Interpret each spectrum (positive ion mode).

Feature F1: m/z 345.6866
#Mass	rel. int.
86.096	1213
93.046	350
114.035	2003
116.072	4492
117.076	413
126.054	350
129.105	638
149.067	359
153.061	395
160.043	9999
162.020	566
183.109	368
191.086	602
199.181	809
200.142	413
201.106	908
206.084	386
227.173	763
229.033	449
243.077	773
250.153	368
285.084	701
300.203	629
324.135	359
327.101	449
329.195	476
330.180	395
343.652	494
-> Small ions: 116.072 C5H10NO2+, 86.096 C5H12N+. Retention 177 s.

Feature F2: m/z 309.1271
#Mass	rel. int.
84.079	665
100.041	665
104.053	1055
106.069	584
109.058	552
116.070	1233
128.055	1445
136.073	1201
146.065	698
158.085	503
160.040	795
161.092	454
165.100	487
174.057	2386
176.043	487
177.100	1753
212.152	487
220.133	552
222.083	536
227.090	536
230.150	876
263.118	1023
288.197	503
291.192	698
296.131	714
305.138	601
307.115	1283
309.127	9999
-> [M+H]+ of C15H20N2O3S, probably benzylpenilloic acid, CC1(C)SC(CNC(=O)Cc2ccccc2)NC1C(=O)O. Retention 177 s.

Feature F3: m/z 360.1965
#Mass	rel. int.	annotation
87.025	793	C4H7S+
104.051	1395	C4H10NS+
106.066	2722	C7H8N+
114.036	1874	C5H8NS+
115.022	930	C5H7OS+
116.070	1313	C5H10NO2+
118.066	752	C8H8N+
132.098	848
160.044	7973	C6H10NO2S+
161.044	834
173.072	752
183.116	670	C14H15+
199.177	766
204.087	793
229.099	1354	C10H17N2O2S+
229.156	9999	C11H21N2O3+
230.157	2052
259.078	684
261.112	930	C12H21O4S+ loss of C4H9N3
287.087	615
299.108	670
307.116	725
312.191	917	C15H26N3O4+ loss of CH4S
324.134	2065
333.094	1929
334.087	615
337.142	998
360.194	6591	C16H30N3O4S+ precursor
-> Best ion formula, uncertain: C16H30N3O4S+. This scan alone may not settle the call. Estimated probability 0.64. Retention 177 s.
Ranked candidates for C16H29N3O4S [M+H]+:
Met-Pro-Ile, CCC(C)C(NC(=O)C1CCCN1C(=O)C(N)CCSC)C(=O)O 0.20
Met-Pro-Leu, CSCCC(N)C(=O)N1CCCC1C(=O)NC(CC(C)C)C(=O)O 0.04
something else 0.76

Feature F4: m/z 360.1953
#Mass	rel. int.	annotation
91.053	836	C7H7+
104.052	1429	C4H10NS+
106.065	2230	C7H8N+
114.035	989
116.071	917	C5H10NO2+
120.083	558	C5H14NS+
128.053	521	C6H10NS+
133.033	899	C5H9O2S+
158.061	701	C10H8NO+
160.042	6869	C6H10NO2S+
164.074	558	C6H14NO2S+
174.062	1277
175.088	566	C10H11N2O+
191.080	728	C10H11N2O2+
199.177	809
201.105	1385	C9H17N2OS+
229.102	881
229.155	9999	C11H21N2O3+
230.160	1214
259.076	549	C10H15N2O4S+
279.113	602	C14H19N2O2S+ loss of C2H11NO2
307.129	549
324.137	1843
333.093	2824
337.123	1600
342.191	584
350.117	800
360.196	7138	C16H30N3O4S+ precursor
-> Best ion formula, uncertain: C16H30N3O4S+. This scan alone may not settle the call. Estimated probability 0.72. Retention 178 s.
Ranked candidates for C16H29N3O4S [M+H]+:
Met-Pro-Ile, CCC(C)C(NC(=O)C1CCCN1C(=O)C(N)CCSC)C(=O)O 0.24
Met-Pro-Leu, CSCCC(N)C(=O)N1CCCC1C(=O)NC(CC(C)C)C(=O)O 0.04
something else 0.72

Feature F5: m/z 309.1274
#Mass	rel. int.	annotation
86.096	790	C5H12N+
91.054	539	C7H7+
98.059	808	C5H8NO+
116.071	592	C5H10NO2+
128.052	2854	C6H10NS+
144.070	610
145.044	682	C5H9N2OS+
146.062	610
160.043	718	C6H10NO2S+
174.060	4541	C7H12NO2S+
175.068	1131
177.105	557	C7H17N2OS+
191.072	1005	C8H15O3S+
207.114	521
216.117	539
217.135	521
223.129	521
251.104	539
261.112	700
263.116	629
276.073	682
292.780	682
296.129	987
299.136	879
302.073	610
307.123	826
307.187	646
309.125	9999
-> Tentatively benzylpenilloic acid, CC1(C)SC(CNC(=O)Cc2ccccc2)NC1C(=O)O (C15H20N2O3S, [M+H]+). This scan alone may not settle the call. Estimated probability 0.66. Retention 178 s.
Ranked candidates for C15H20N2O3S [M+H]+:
benzylpenilloic acid, CC1(C)SC(CNC(=O)Cc2ccccc2)NC1C(=O)O 0.66
something else 0.34

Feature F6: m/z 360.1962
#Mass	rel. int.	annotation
86.096	1700	C5H12N+
104.052	2096	C4H10NS+
106.064	2588	C7H8N+
114.041	513
120.080	1048	C8H10N+
147.094	973	C6H15N2S+
160.042	5146	C6H10NO2S+
161.046	481
169.094	524
173.074	610	C7H13N2OS+
174.051	535	C5H8N3O4+
183.150	1187	C10H19N2O+
185.072	599
191.083	1433
209.069	567
227.175	599	C12H23N2O2+
229.098	1968
229.155	9999	C11H21N2O3+
230.159	1604
243.113	513
259.072	567	C10H15N2O4S+
307.111	545
324.135	1583
333.090	759
342.182	556	C16H28N3O3S+ loss of H2O
343.170	620	C16H27N2O4S+ loss of NH3
358.199	813
360.195	5410	C16H30N3O4S+ precursor
-> Ion C16H30N3O4S+, likely [M+H]+ of C16H29N3O4S; structure open. Estimated probability 0.75. Retention 179 s.
Ranked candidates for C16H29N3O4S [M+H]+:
Met-Pro-Ile, CCC(C)C(NC(=O)C1CCCN1C(=O)C(N)CCSC)C(=O)O 0.44
Met-Pro-Leu, CSCCC(N)C(=O)N1CCCC1C(=O)NC(CC(C)C)C(=O)O 0.05
CSCCC(N)C(=O)N1CCC(C(=O)NC(C(=O)O)C(C)C)CC1 0.05
something else 0.46

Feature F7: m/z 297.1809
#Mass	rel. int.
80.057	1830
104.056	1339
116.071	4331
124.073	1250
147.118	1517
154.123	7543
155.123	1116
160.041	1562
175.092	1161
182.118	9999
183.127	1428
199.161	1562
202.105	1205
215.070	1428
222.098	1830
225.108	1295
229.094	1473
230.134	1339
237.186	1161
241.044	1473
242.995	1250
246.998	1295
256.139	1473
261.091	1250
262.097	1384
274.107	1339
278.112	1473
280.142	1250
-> Best ion formula, uncertain: C15H25N2O4+. This scan alone may not settle the call. Retention 179 s.

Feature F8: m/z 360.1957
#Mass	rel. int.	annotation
104.051	1742	C4H10NS+
106.064	1477	C7H8N+
114.037	778	C5H8NS+
115.020	1081
116.071	1029	C5H10NO2+
117.071	752	C9H9+
120.083	712	C5H14NS+
128.052	620	C6H10NS+
131.119	712	C6H15N2O+
132.101	620	C6H14NO2+
136.055	594
148.005	1069	C4H6NO3S+
160.042	6503	C6H10NO2S+
163.110	989
171.057	580	C7H11N2OS+
201.117	594
215.119	673
229.101	1069	C10H17N2O2S+
229.154	9999	C11H21N2O3+
230.160	1147
259.072	752	C10H15N2O4S+
312.190	976	C15H26N3O4+ loss of CH4S
324.138	950
331.077	673
333.092	673
342.186	1016	C16H28N3O3S+ loss of H2O
358.137	963
360.198	8442	C16H30N3O4S+ precursor
-> Best ion formula, uncertain: C16H30N3O4S+. Estimated probability 0.60. Retention 180 s.
Ranked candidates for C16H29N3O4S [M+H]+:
CSCCC(N)C(=O)N1CCC(C(=O)NC(C(=O)O)C(C)C)CC1 0.15
CSCCC(N)C(=O)NCC1CCC(C(=O)NC(C)C(=O)O)CC1 0.12
Met-Pro-Ile, CCC(C)C(NC(=O)C1CCCN1C(=O)C(N)CCSC)C(=O)O 0.11
Met-Pro-Leu, CSCCC(N)C(=O)N1CCCC1C(=O)NC(CC(C)C)C(=O)O 0.06
something else 0.56

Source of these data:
Organism: Mus musculus
Acquired on: maXis
Preparation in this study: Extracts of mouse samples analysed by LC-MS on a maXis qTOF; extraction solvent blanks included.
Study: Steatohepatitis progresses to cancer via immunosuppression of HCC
Tags: HCC, NAFLD, NASH
